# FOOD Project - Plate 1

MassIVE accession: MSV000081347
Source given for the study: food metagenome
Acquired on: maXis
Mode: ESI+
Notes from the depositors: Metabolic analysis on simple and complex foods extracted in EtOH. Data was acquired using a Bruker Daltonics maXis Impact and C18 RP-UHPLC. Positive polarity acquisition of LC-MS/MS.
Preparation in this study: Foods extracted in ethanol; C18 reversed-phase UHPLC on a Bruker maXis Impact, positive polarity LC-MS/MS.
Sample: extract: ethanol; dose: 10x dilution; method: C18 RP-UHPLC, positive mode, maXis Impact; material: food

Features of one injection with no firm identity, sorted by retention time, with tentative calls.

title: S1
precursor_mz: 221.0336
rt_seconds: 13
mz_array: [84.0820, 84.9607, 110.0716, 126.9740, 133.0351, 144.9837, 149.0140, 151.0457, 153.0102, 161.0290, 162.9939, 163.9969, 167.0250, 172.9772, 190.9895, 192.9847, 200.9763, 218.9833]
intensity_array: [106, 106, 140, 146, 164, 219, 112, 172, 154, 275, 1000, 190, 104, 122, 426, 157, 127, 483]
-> Reads as calcium adduct ion (CaC7H12NO3Na+).

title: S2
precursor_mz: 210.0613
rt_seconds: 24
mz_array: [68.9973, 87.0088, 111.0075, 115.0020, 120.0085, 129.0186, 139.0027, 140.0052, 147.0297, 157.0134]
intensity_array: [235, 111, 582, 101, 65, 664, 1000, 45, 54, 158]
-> Likely Citric acid, O=C(O)CC(O)(CC(=O)O)C(=O)O (C6H8O7, [M+NH4]+). Likely class: Carboxylic acids and derivatives.
Chance of each structure for C6H8O7 [M+NH4]+: Citric acid, O=C(O)CC(O)(CC(=O)O)C(=O)O: 0.79; not listed: 0.21
Annotated peaks: 68.9973: C3HO2+; 111.0075: C5H3O3+ (CH9NO4 lost); 115.0020: C4H3O4+ (C2H9NO3 lost); 129.0186: C5H5O4+ (CH7NO3 lost); 147.0297: C5H7O5+ (CH5NO2 lost); 157.0134: C6H5O5+ (2 H2O + NH3 lost)

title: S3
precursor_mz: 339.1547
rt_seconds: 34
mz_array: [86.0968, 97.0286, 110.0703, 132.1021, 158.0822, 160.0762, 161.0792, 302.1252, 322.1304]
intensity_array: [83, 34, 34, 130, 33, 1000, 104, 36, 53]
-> C16H23N2O6+; most likely C16H22N2O6 as [M+H]+. No structure assigned.
Chance of each structure for C16H22N2O6 [M+H]+: OCC1OC(NCCc2c[nH]c3ccc(O)cc23)C(O)C(O)C1O (in silico): 0.08; O=CC(NCCc1c[nH]c2ccc(O)cc12)C(O)C(O)C(O)CO (in silico): 0.06; Desoxyfructo-serotonin, O=C(CNCCc1c[nH]c2ccc(O)cc12)C(O)C(O)C(O)CO: 0.03; not listed: 0.83
Annotated peaks: 86.0968: C5H12N+; 132.1021: C6H14NO2+; 160.0762: C10H10NO+

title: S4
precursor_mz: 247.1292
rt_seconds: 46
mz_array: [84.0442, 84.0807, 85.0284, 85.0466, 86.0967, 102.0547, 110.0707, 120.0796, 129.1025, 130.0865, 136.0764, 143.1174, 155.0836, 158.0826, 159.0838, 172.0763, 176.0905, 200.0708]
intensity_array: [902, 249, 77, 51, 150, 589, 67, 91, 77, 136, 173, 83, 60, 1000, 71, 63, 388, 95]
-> C10H19N2O5+; most likely C10H18N2O5 as [M+H]+. No structure assigned. Likely class: Carboxylic acids and derivatives.
Chance of each structure for C10H18N2O5 [M+H]+: CCOC(=O)C(CCC(=O)O)NC(=O)C(C)N: 0.28; not listed: 0.72
Annotated peaks: 84.0442: C4H6NO+; 84.0807: C5H10N+; 85.0284: C4H5O2+; 86.0967: C5H12N+; 102.0547: C4H8NO2+; 129.1025: C6H13N2O+; 130.0865: C6H12NO2+; 136.0764: C8H10NO+; 143.1174: C7H15N2O+

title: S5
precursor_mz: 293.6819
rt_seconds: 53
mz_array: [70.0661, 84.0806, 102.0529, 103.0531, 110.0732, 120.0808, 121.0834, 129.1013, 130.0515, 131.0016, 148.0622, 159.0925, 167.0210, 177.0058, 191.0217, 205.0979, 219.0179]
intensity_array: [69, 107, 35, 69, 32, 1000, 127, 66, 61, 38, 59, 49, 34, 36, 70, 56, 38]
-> By mass alone: 84.0806 C5H10N+.

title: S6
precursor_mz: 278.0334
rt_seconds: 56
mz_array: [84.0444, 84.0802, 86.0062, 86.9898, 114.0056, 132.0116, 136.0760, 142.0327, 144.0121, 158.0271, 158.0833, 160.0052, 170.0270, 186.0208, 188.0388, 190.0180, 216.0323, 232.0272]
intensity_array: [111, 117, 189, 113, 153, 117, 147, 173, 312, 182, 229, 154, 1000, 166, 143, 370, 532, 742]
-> Tentative composition C9H12NO7S+. Likely class: Carboxylic acids and derivatives.
Annotated peaks: 84.0444: C4H6NO+; 84.0802: C5H10N+; 86.0062: C3H4NS+; 86.9898: C3H3OS+; 132.0116: C4H6NO2S+; 136.0760: C8H10NO+; 142.0327: C6H8NOS+; 144.0121: C5H6NO2S+; 158.0271: C6H8NO2S+; 170.0270: C7H8NO2S+; 188.0388: C7H10NO3S+ (C2H2O4 lost); 190.0180: C6H8NO4S+ (C3H4O3 lost); 216.0323: C8H10NO4S+ (CH2O3 lost); 232.0272: C8H10NO5S+ (CH2O2 lost)

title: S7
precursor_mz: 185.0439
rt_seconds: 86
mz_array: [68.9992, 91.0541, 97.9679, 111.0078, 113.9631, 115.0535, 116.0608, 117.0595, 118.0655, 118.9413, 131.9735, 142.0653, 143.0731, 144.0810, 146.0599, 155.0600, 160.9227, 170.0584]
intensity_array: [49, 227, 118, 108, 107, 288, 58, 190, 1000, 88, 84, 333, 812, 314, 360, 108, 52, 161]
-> By mass alone: 118.0655 C8H8N+, 111.0078 C5H3O3+.

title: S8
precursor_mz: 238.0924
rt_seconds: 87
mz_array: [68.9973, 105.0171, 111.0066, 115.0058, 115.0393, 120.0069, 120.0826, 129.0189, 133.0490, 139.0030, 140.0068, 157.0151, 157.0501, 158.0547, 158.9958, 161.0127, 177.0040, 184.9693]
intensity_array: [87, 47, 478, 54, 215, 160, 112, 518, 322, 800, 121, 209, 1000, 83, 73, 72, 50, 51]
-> By mass alone: 115.0393 C5H7O3+.

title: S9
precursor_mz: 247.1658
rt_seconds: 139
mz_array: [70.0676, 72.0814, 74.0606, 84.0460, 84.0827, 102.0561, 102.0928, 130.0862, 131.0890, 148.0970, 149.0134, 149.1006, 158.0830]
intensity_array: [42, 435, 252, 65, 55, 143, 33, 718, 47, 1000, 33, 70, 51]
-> Tentatively CCOC(=O)C(NC(=O)C(N)C(C)C)C(C)O or a related isomer (C11H22N2O4, [M+H]+). Likely class: Carboxylic acids and derivatives.
Chance of each structure for C11H22N2O4 [M+H]+: CCOC(=O)C(NC(=O)C(N)C(C)C)C(C)O: 0.42; not listed: 0.58
Annotated peaks: 72.0814: C4H10N+; 74.0606: C3H8NO+; 102.0561: C4H8NO2+; 130.0862: C6H12NO2+; 148.0970: C6H14NO3+ (C5H9NO lost)

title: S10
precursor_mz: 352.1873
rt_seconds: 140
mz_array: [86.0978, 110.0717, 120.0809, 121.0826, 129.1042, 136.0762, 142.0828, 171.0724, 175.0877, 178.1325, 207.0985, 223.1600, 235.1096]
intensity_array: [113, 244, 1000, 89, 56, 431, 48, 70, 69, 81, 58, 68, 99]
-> Tentatively Phe-Ser-Val, CC(C)C(NC(=O)C(CO)NC(=O)C(N)Cc1ccccc1)C(=O)O or a related isomer (C17H25N3O5, [M+H]+).
Annotated peaks: 110.0717: C5H8N3+; 120.0809: C8H10N+; 136.0762: C8H10NO+; 175.0877: C10H11N2O+; 207.0985: C7H15N2O5+

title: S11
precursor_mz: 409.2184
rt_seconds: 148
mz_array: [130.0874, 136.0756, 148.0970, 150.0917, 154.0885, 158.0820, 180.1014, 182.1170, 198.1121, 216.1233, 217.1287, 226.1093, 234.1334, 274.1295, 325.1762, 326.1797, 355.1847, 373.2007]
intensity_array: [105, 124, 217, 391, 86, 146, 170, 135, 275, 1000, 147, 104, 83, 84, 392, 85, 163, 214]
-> C17H33N2O9+; most likely C17H32N2O9 as [M+H]+. No structure assigned.
Annotated peaks: 130.0874: C6H12NO2+; 136.0756: C8H10NO+; 148.0970: C6H14NO3+; 150.0917: C9H12NO+; 158.0820: C7H12NO3+; 180.1014: C10H14NO2+; 182.1170: C10H16NO2+; 198.1121: C10H16NO3+; 216.1233: C10H18NO4+; 234.1334: C10H20NO5+; 274.1295: C12H20NO6+; 325.1762: C16H25N2O5+ (CH8O4 lost)

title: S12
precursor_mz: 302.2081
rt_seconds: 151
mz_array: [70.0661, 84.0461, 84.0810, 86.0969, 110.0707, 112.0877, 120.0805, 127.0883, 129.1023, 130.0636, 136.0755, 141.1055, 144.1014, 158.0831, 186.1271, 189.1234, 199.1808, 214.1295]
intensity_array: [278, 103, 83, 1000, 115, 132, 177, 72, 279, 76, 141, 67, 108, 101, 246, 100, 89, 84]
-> C14H28N3O4+; most likely C14H27N3O4 as [M+H]+. No structure assigned. A better scan would help confirm this.
Annotated peaks: 70.0661: C4H8N+; 84.0810: C5H10N+; 86.0969: C5H12N+; 110.0707: C5H8N3+; 112.0877: C5H10N3+; 120.0805: C8H10N+; 129.1023: C6H13N2O+; 136.0755: C8H10NO+; 144.1014: C7H14NO2+; 186.1271: C13H16N+; 189.1234: C8H17N2O3+; 199.1808: C11H23N2O+

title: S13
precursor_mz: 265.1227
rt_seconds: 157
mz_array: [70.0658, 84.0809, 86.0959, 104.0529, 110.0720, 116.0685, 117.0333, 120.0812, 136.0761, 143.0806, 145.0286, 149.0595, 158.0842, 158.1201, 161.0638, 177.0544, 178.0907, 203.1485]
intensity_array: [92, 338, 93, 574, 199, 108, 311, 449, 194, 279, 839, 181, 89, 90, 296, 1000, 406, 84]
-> Tentative composition C10H21N2O4S+. A better scan would help confirm this.
Chance of each structure for C10H20N2O4S [M+H]+: CCOC(=O)C(CCSC)NC(=O)C(N)CO (in silico): 0.13; not listed: 0.87
Annotated peaks: 70.0658: C4H8N+; 84.0809: C5H10N+; 86.0959: C5H12N+; 104.0529: C4H10NS+; 117.0333: C8H5O+; 120.0812: C8H10N+; 136.0761: C8H10NO+; 145.0286: C9H5O2+; 149.0595: C9H9O2+; 161.0638: C7H13O2S+; 178.0907: C7H16NO2S+ (C3H5NO2 lost)

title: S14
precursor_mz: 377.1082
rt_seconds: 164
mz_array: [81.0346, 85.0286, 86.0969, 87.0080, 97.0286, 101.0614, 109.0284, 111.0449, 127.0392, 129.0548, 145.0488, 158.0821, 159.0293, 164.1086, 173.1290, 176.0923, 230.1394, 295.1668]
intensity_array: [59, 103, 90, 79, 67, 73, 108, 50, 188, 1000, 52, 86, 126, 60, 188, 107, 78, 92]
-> Tentatively Furaneol 4-(6-malonylglucoside), CC1=C(OC2OC(COC(=O)CC(=O)O)C(O)C(O)C2O)C(=O)C(C)O1 or a related isomer (C15H20O11, [M+H]+).
Chance of each structure for C15H20O11 [M+H]+: Furaneol 4-(6-malonylglucoside), CC1=C(OC2OC(COC(=O)CC(=O)O)C(O)C(O)C2O)C(=O)C(C)O1: 0.50; CC1=C(OC2OC(COC(=O)CC(=O)O)C(O)C(O)C2O)OC(C)C1=O: 0.05; not listed: 0.45
Annotated peaks: 81.0346: C5H5O+; 85.0286: C4H5O2+; 87.0080: C3H3O3+; 97.0286: C5H5O2+; 109.0284: C6H5O2+; 111.0449: C6H7O2+; 127.0392: C6H7O3+; 129.0548: C6H9O3+; 145.0488: C6H9O4+; 159.0293: C6H7O5+

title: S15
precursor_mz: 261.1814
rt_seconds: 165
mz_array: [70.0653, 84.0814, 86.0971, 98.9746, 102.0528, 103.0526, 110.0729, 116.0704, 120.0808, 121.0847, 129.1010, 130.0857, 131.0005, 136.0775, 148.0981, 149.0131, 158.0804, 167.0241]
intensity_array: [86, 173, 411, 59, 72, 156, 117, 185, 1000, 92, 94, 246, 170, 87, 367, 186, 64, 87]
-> C12H25N2O4+; most likely C12H24N2O4 as [M+H]+. No structure assigned. Likely class: Carboxylic acids and derivatives. A better scan would help confirm this.
Chance of each structure for C12H24N2O4 [M+H]+: CCC(C)C(N)C(=O)NC(C(=O)O)C(O)C(C)C (in silico): 0.10; not listed: 0.90
Annotated peaks: 70.0653: C4H8N+; 84.0814: C5H10N+; 86.0971: C5H12N+; 116.0704: C5H10NO2+; 120.0808: C8H10N+; 130.0857: C6H12NO2+; 158.0804: C7H12NO3+

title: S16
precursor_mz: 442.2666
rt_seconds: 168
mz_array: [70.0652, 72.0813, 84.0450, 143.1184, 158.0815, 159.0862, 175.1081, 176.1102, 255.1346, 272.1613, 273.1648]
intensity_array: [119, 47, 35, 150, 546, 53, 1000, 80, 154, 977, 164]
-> Tentative composition C20H36N5O6+. This spectrum alone may not be enough to confirm it.
Annotated peaks: 70.0652: C4H8N+; 72.0813: C4H10N+; 143.1184: C7H15N2O+; 158.0815: C7H12NO3+; 175.1081: C7H15N2O3+; 255.1346: C12H19N2O4+; 272.1613: C12H22N3O4+

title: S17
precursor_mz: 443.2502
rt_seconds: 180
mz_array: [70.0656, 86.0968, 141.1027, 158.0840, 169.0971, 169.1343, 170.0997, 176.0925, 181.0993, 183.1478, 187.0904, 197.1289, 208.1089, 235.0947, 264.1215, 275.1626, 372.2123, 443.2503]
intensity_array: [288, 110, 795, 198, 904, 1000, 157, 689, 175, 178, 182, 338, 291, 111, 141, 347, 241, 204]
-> Tentative composition C20H35N4O7+. This spectrum alone may not be enough to confirm it.
Annotated peaks: 70.0656: C4H8N+; 86.0968: C5H12N+; 141.1027: C7H13N2O+; 158.0840: C10H10N2+•; 169.0971: C8H13N2O2+; 169.1343: C9H17N2O+; 176.0925: C7H14NO4+; 197.1289: C10H17N2O2+; 208.1089: C10H14N3O2+; 235.0947: C11H13N3O3+•; 275.1626: C15H21N3O2+•; 372.2123: C17H30N3O6+ (C3H5NO lost); 443.2503: C20H35N4O7+ precursor

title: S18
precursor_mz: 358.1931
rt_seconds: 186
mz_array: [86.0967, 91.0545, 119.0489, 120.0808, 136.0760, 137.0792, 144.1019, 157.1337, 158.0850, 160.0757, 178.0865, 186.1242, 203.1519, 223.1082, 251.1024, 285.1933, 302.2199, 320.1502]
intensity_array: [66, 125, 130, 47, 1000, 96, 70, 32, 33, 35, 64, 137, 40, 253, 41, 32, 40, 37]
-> By mass alone: 144.1019 C7H14NO2+, 136.0760 C8H10NO+, 91.0545 C7H7+, 86.0967 C5H12N+.

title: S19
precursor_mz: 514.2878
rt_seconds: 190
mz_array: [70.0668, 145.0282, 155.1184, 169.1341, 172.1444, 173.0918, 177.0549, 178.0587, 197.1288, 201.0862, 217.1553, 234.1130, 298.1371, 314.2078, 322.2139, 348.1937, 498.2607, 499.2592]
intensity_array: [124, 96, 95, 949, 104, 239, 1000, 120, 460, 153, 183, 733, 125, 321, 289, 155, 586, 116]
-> By mass alone: 173.0918 C7H13N2O3+, 172.1444 C8H18N3O+, 169.1341 C9H17N2O+, 155.1184 C8H15N2O+.

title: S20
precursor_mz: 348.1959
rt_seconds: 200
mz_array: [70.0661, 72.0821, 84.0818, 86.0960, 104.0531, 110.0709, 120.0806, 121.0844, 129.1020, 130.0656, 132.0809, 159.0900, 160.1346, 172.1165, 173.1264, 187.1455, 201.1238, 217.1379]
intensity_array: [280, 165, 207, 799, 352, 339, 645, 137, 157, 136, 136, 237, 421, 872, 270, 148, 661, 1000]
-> Tentative composition C15H30N3O4S+.
Annotated peaks: 70.0661: C4H8N+; 84.0818: C5H10N+; 86.0960: C5H12N+; 104.0531: C4H10NS+; 110.0709: C5H8N3+; 120.0806: C8H10N+; 129.1020: C6H13N2O+; 130.0656: C9H8N+; 132.0809: C9H10N+; 172.1165: C9H18NS+; 201.1238: C9H17N2O3+; 217.1379: C10H21N2OS+

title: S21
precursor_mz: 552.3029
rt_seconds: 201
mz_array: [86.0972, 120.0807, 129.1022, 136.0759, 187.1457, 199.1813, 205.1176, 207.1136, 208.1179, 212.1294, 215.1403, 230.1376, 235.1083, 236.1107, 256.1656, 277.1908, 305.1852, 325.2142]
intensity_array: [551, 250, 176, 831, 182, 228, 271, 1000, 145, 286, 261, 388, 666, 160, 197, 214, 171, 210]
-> By mass alone: 136.0759 C8H10NO+, 129.1022 C6H13N2O+, 120.0807 C8H10N+, 86.0972 C5H12N+.

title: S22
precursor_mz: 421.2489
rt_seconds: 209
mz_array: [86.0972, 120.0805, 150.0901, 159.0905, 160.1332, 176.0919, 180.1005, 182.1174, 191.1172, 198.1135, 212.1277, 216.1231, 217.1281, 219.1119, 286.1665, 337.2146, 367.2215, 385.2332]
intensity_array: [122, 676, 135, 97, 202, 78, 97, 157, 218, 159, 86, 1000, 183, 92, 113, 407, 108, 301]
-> By mass alone: 160.1332 C8H18NO2+, 120.0805 C8H10N+, 86.0972 C5H12N+.

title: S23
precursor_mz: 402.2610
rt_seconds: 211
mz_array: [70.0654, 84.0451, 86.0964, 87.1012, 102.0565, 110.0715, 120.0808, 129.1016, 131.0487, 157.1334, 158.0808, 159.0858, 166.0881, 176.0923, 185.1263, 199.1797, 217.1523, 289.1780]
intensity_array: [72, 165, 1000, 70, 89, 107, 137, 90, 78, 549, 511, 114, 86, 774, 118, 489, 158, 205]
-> Tentative composition C19H36N3O6+.
Annotated peaks: 70.0654: C4H8N+; 84.0451: C4H6NO+; 86.0964: C5H12N+; 110.0715: C5H8N3+; 120.0808: C8H10N+; 129.1016: C6H13N2O+; 131.0487: C9H7O+; 157.1334: C8H17N2O+; 158.0808: C7H12NO3+; 176.0923: C7H14NO4+; 289.1780: C16H23N3O2+•

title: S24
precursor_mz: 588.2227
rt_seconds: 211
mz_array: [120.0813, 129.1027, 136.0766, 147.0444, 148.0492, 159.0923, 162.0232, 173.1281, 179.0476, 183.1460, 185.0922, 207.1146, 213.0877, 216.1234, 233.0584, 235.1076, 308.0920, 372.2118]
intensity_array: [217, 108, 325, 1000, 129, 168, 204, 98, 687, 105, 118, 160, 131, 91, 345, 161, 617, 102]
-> By mass alone: 159.0923 C10H11N2+, 136.0766 C8H10NO+, 129.1027 C6H13N2O+, 120.0813 C8H10N+.

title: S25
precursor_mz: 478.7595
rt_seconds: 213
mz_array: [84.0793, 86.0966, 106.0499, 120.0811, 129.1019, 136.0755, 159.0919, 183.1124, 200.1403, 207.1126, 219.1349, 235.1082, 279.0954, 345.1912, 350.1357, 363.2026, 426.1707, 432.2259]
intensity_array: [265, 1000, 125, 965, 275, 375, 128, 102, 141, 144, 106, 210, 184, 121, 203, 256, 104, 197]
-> By mass alone: 159.0919 C10H11N2+, 120.0811 C8H10N+, 106.0499 C3H8NO3+, 86.0966 C5H12N+.
